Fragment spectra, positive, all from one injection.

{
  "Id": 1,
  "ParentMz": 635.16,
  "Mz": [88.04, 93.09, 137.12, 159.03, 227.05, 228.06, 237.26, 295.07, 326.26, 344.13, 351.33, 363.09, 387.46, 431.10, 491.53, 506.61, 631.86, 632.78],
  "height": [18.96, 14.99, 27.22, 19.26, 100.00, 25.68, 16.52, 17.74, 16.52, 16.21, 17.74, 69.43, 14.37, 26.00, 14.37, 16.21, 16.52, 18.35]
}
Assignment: Best ion formula, uncertain: C27H32NaO16+. Retention time: 9.8 min.

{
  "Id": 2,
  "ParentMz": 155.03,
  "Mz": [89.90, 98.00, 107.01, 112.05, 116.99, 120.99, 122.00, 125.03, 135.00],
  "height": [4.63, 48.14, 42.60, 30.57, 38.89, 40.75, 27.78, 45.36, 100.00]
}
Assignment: Best ion formula, uncertain: C7H7O4+. Retention time: 2.7 min.

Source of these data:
Listed for the study as a whole: Acropora, Porites
Acquired on: maXis
Run details: setting: Vostok island; method: maXis qTOF positive mode; material: coral or algae tissue disc; transect sample: D; extract: 70% methanol
Data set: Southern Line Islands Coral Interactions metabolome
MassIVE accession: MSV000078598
